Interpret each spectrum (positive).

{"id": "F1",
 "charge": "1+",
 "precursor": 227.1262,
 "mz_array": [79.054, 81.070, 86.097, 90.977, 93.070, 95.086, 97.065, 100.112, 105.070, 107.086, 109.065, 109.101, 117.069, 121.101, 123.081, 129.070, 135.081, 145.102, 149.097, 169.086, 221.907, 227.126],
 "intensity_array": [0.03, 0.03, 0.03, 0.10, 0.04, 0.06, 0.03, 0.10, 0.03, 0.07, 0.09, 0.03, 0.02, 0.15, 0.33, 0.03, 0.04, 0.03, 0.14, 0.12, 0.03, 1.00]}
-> Small ions: 121.101 C9H13+, 109.101 C8H13+, 107.086 C8H11+, 105.070 C8H9+, 93.070 C7H9+, 86.097 C5H12N+, 81.070 C6H9+, 79.054 C6H7+. tR 10.2 min.

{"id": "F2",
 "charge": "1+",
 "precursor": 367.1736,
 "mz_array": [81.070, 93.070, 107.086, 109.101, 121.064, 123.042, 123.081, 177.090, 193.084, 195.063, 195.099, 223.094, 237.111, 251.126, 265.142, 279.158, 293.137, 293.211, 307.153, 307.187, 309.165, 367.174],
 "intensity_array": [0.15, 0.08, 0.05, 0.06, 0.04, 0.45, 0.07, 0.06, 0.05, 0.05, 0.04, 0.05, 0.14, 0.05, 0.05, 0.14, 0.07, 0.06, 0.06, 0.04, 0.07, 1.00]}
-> Ion C17H28NaO7+, likely [M+Na]+ of C17H28O7; structure open. A better scan would help confirm this. tR 10.4 min.
Peaks: m/z 367.174 precursor | m/z 307.153 C15H24NaO5+ | m/z 279.158 C14H24NaO4+ | m/z 251.126 C12H20NaO4+ | m/z 237.111 C11H18NaO4+ | m/z 223.094 C10H16NaO4+ | m/z 195.099 C9H16NaO3+ | m/z 195.063 C8H12NaO4+ | m/z 193.084 C9H14NaO3+ | m/z 177.090 C9H14NaO2+ | m/z 123.081 C8H11O+ | m/z 123.042 C5H8NaO2+ | m/z 109.101 C8H13+ | m/z 107.086 C8H11+ | m/z 93.070 C7H9+ | m/z 81.070 C6H9+

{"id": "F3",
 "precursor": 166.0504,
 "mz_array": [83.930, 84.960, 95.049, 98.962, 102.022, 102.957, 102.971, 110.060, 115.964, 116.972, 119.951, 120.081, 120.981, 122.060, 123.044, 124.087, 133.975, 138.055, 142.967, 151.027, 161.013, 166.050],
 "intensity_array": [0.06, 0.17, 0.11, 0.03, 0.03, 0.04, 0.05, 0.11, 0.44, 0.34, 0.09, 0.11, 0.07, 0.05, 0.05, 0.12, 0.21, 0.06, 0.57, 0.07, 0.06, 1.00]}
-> Ion C8H8NO3+, likely [M+H]+ of C8H7NO3; structure open. Much of the strong signal is not assigned to this ion. tR 9.7 min.

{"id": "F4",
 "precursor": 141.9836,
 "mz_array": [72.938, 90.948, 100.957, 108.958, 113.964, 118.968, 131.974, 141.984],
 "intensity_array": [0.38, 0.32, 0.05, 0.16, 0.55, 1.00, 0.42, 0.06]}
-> Reads as inorganic or metal-containing ion. tR 10.2 min.

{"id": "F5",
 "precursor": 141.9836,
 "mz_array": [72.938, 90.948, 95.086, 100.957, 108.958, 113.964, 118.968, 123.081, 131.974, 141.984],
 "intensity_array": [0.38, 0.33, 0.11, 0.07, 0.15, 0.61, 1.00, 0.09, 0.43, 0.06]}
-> Reads as inorganic or metal-containing ion. tR 9.4 min.

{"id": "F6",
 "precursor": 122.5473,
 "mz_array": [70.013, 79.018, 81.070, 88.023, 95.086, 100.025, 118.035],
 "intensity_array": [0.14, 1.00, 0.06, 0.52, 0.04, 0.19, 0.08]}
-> No confident match or formula. tR 10.2 min.

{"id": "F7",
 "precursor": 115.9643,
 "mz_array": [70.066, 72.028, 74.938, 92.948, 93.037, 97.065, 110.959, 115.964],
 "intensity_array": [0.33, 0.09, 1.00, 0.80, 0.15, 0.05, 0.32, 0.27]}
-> Reads as inorganic or metal-containing ion. tR 9.8 min.

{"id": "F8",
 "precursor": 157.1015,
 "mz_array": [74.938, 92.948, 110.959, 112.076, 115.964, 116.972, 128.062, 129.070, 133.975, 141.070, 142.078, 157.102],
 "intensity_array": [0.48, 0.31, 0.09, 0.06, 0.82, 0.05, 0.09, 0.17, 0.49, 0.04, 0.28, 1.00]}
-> Ion formula probably C12H13+. Much of the strong signal is not assigned to this ion. tR 10.8 min.

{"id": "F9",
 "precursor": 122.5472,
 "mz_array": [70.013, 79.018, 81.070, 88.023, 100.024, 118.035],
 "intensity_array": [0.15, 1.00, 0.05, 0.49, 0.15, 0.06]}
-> Unassigned. tR 10.8 min.

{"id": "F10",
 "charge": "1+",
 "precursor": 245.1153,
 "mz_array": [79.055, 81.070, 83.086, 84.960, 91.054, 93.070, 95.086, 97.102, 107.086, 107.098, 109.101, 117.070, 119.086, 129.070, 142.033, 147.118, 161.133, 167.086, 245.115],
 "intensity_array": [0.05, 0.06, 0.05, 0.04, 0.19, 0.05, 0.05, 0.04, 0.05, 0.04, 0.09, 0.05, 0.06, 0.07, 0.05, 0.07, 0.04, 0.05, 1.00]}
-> Ion formula probably C13H18NaO3+. tR 9.9 min.
Peaks: m/z 245.115 precursor | m/z 167.086 C13H11+ | m/z 161.133 C12H17+ | m/z 147.118 C11H15+ | m/z 129.070 C10H9+ | m/z 119.086 C9H11+ | m/z 117.070 C9H9+ | m/z 109.101 C8H13+ | m/z 107.086 C8H11+ | m/z 97.102 C7H13+ | m/z 95.086 C7H11+ | m/z 93.070 C7H9+ | m/z 91.054 C7H7+ | m/z 83.086 C6H11+ | m/z 81.070 C6H9+ | m/z 79.055 C6H7+

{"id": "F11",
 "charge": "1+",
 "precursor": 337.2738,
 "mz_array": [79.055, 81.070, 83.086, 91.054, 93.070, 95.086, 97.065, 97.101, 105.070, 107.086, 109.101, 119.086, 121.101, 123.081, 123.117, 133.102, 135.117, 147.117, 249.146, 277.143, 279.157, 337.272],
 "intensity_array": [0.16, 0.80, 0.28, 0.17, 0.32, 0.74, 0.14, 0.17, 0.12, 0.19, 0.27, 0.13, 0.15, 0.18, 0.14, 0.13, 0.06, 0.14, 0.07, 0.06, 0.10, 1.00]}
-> A weak lead: MG 18:2, C21H38O4, [M+H-H2O]+. tR 11.0 min.
Peaks: m/z 337.272 precursor | m/z 147.117 C11H15+ | m/z 135.117 C10H15+ | m/z 133.102 C10H13+ | m/z 123.117 C9H15+ | m/z 123.081 C8H11O+ | m/z 121.101 C9H13+ | m/z 119.086 C9H11+ | m/z 109.101 C8H13+ | m/z 107.086 C8H11+ | m/z 105.070 C8H9+ | m/z 97.101 C7H13+ | m/z 97.065 C6H9O+ | m/z 95.086 C7H11+ | m/z 93.070 C7H9+ | m/z 91.054 C7H7+ | m/z 83.086 C6H11+ | m/z 81.070 C6H9+ | m/z 79.055 C6H7+

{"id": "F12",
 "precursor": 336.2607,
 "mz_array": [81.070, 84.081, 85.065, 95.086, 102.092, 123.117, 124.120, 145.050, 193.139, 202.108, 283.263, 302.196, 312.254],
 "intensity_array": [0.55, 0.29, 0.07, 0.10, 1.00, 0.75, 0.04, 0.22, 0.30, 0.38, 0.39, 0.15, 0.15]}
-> Small ions: 123.117 C9H15+, 95.086 C7H11+, 84.081 C5H10N+, 81.070 C6H9+. tR 9.5 min.

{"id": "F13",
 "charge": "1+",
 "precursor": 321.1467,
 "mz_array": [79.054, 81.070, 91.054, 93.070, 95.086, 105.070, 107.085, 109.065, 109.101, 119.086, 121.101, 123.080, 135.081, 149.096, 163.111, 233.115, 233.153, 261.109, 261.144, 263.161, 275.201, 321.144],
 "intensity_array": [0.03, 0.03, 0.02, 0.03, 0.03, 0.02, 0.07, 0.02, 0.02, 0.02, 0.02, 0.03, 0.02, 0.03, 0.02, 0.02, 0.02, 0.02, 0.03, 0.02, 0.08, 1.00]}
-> Ion formula probably C16H21N2O5+. The call may need more than this one scan. tR 10.6 min.
Peaks: m/z 321.144 precursor | m/z 233.153 C15H21O2+ | m/z 233.115 C9H17N2O5+ | m/z 163.111 C11H15O+ | m/z 149.096 C10H13O+ | m/z 135.081 C9H11O+ | m/z 123.080 C8H11O+ | m/z 121.101 C9H13+ | m/z 119.086 C9H11+ | m/z 109.101 C8H13+ | m/z 109.065 C7H9O+ | m/z 107.085 C8H11+ | m/z 105.070 C8H9+ | m/z 95.086 C7H11+ | m/z 93.070 C7H9+ | m/z 91.054 C7H7+ | m/z 81.070 C6H9+ | m/z 79.054 C6H7+
Chance of each structure for C16H20N2O5 [M+H]+: 20% Cc1ncc(CO)c(Cc2nc(C)c(O)c(CO)c2CO)c1O | 3% Cc1ncc(CO)c(CO)c1Oc1c(C)ncc(CO)c1CO | 77% other

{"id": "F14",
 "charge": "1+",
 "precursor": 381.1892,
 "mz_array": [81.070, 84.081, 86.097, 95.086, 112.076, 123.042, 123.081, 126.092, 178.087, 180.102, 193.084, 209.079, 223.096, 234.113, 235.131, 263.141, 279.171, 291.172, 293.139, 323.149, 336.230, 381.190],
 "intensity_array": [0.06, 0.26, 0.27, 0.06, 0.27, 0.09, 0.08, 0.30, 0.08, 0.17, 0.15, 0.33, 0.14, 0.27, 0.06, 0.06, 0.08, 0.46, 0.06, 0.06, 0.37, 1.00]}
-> Neutral losses: C6H10O4 to 235.131. Small ions: 123.081 C8H11O+, 95.086 C7H11+, 86.097 C5H12N+, 84.081 C5H10N+, 81.070 C6H9+. tR 10.5 min.

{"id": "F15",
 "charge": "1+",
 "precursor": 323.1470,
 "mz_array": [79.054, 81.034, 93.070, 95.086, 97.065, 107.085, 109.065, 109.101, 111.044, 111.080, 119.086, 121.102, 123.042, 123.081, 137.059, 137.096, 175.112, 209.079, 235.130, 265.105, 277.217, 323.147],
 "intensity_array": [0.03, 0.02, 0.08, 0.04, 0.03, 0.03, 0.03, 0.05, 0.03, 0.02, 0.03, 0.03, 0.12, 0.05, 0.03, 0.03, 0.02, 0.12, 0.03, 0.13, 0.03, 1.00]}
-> Ion formula probably C15H24NaO6+. tR 10.8 min.
Peaks: m/z 323.147 precursor | m/z 265.105 C12H18NaO5+ | m/z 235.130 C12H20NaO3+ | m/z 209.079 C9H14NaO4+ | m/z 175.112 C12H15O+ | m/z 137.096 C9H13O+ | m/z 137.059 C8H9O2+ | m/z 123.081 C8H11O+ | m/z 123.042 C5H8NaO2+ | m/z 121.102 C9H13+ | m/z 119.086 C9H11+ | m/z 111.080 C7H11O+ | m/z 111.044 C6H7O2+ | m/z 109.101 C8H13+ | m/z 109.065 C7H9O+ | m/z 107.085 C8H11+ | m/z 97.065 C6H9O+ | m/z 95.086 C7H11+ | m/z 93.070 C7H9+ | m/z 81.034 C5H5O+ | m/z 79.054 C6H7+

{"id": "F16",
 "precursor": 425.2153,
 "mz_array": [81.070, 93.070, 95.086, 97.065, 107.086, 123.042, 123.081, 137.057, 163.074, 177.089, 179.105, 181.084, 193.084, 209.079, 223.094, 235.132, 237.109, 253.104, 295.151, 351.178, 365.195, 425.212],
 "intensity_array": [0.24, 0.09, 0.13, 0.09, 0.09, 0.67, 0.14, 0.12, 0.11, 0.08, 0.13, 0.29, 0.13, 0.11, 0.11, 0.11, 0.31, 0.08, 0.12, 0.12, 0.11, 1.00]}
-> Ion C20H34NaO8+, likely [M+Na]+ of C20H34O8; structure open. tR 10.6 min.
Peaks: m/z 425.212 precursor | m/z 365.195 C18H30NaO6+ | m/z 295.151 C14H24NaO5+ | m/z 253.104 C11H18NaO5+ | m/z 237.109 C11H18NaO4+ | m/z 223.094 C10H16NaO4+ | m/z 209.079 C9H14NaO4+ | m/z 193.084 C9H14NaO3+ | m/z 181.084 C8H14NaO3+ | m/z 179.105 C9H16NaO2+ | m/z 177.089 C9H14NaO2+ | m/z 163.074 C8H12NaO2+ | m/z 137.057 C6H10NaO2+ | m/z 123.081 C8H11O+ | m/z 123.042 C5H8NaO2+ | m/z 107.086 C8H11+ | m/z 97.065 C6H9O+ | m/z 95.086 C7H11+ | m/z 93.070 C7H9+ | m/z 81.070 C6H9+

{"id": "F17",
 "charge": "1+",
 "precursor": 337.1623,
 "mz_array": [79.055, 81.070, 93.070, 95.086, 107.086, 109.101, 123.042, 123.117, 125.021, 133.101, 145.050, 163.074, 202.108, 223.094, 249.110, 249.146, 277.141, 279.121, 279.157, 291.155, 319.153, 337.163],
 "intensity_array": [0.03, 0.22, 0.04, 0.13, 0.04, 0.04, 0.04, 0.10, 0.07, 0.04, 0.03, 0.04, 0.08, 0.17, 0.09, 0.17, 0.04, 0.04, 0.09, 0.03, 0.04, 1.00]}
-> Ion formula probably C16H26NaO6+. A better scan would help confirm this. tR 9.3 min.
Peaks: m/z 337.163 precursor | m/z 319.153 C16H24NaO5+ | m/z 291.155 C15H24NaO4+ | m/z 279.157 C14H24NaO4+ | m/z 277.141 C14H22NaO4+ | m/z 249.146 C13H22NaO3+ | m/z 249.110 C12H18NaO4+ | m/z 223.094 C10H16NaO4+ | m/z 163.074 C8H12NaO2+ | m/z 145.050 C6H9O4+ | m/z 133.101 C10H13+ | m/z 125.021 C4H6NaO3+ | m/z 123.117 C9H15+ | m/z 123.042 C5H8NaO2+ | m/z 109.101 C8H13+ | m/z 107.086 C8H11+ | m/z 95.086 C7H11+ | m/z 93.070 C7H9+ | m/z 81.070 C6H9+ | m/z 79.055 C6H7+
Chance of each structure for C16H26O6 [M+Na]+: 12% Isoaigialone A, CCCCCCCC1OC2=C(C(=O)OC2(C)O)C(O)C1(C)O | 88% other

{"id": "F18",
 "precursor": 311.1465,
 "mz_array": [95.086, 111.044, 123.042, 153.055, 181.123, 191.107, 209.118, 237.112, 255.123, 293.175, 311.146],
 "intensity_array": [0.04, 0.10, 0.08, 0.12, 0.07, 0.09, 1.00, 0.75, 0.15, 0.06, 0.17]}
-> Ion formula probably C14H24NaO6+. tR 11.0 min.
Peaks: m/z 311.146 precursor | m/z 255.123 C13H19O5+ | m/z 237.112 C13H17O4+ | m/z 209.118 C12H17O3+ | m/z 191.107 C12H15O2+ | m/z 181.123 C11H17O2+ | m/z 153.055 C8H9O3+ | m/z 123.042 C5H8NaO2+ | m/z 111.044 C6H7O2+ | m/z 95.086 C7H11+

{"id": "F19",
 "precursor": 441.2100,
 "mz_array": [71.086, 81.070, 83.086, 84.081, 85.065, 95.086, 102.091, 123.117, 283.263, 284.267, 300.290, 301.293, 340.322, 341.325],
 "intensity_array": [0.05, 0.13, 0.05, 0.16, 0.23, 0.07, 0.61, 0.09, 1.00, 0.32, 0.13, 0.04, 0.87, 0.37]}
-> Small ions: 123.117 C9H15+, 95.086 C7H11+, 84.081 C5H10N+, 83.086 C6H11+, 81.070 C6H9+. tR 11.1 min.

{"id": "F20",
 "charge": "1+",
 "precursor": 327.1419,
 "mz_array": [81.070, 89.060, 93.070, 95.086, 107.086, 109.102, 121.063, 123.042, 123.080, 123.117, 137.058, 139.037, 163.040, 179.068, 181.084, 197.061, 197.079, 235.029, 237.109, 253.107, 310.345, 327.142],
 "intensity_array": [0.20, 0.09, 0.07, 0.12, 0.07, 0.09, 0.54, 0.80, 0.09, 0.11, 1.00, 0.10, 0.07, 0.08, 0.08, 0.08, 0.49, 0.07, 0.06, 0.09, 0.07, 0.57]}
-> Ion C14H24NaO7+, likely [M+Na]+ of C14H24O7; structure open. tR 10.0 min.
Peaks: m/z 327.142 precursor | m/z 237.109 C11H18NaO4+ | m/z 197.079 C8H14NaO4+ | m/z 181.084 C8H14NaO3+ | m/z 179.068 C8H12NaO3+ | m/z 163.040 C9H7O3+ | m/z 139.037 C5H8NaO3+ | m/z 137.058 C6H10NaO2+ | m/z 123.117 C9H15+ | m/z 123.080 C8H11O+ | m/z 123.042 C5H8NaO2+ | m/z 121.063 C6H10NaO+ | m/z 109.102 C8H13+ | m/z 107.086 C8H11+ | m/z 95.086 C7H11+ | m/z 93.070 C7H9+ | m/z 89.060 C4H9O2+ | m/z 81.070 C6H9+

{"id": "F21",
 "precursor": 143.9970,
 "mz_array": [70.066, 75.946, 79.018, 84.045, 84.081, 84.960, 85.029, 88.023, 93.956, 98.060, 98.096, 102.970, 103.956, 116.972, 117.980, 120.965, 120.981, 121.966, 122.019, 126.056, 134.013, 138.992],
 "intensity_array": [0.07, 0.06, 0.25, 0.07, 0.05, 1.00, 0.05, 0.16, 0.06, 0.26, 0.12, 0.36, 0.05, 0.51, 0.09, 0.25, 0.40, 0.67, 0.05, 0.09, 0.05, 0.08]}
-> Reads as inorganic or metal-containing ion. A better scan would help confirm this. tR 9.2 min.

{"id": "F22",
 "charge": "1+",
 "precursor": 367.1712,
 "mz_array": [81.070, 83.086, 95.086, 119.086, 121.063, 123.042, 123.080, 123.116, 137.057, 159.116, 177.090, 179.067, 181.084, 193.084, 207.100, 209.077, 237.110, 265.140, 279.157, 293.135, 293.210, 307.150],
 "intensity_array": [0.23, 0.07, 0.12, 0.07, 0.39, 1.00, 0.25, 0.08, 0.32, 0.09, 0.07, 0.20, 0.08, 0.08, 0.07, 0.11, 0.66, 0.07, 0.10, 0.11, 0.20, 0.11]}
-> Ion C17H28NaO7+, likely [M+Na]+ of C17H28O7; structure open. tR 11.0 min.
Peaks: m/z 293.135 C14H22NaO5+ | m/z 279.157 C14H24NaO4+ | m/z 265.140 C13H22NaO4+ | m/z 237.110 C11H18NaO4+ | m/z 207.100 C10H16NaO3+ | m/z 193.084 C9H14NaO3+ | m/z 181.084 C8H14NaO3+ | m/z 179.067 C8H12NaO3+ | m/z 177.090 C9H14NaO2+ | m/z 159.116 C12H15+ | m/z 137.057 C6H10NaO2+ | m/z 123.116 C9H15+ | m/z 123.080 C8H11O+ | m/z 123.042 C5H8NaO2+ | m/z 121.063 C6H10NaO+ | m/z 119.086 C9H11+ | m/z 95.086 C7H11+ | m/z 83.086 C6H11+ | m/z 81.070 C6H9+

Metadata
Mass spectrometer: Q Exactive
Method: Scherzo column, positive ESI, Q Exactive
Run type: blank
Data set: Tomato Endophyte Positive Mode
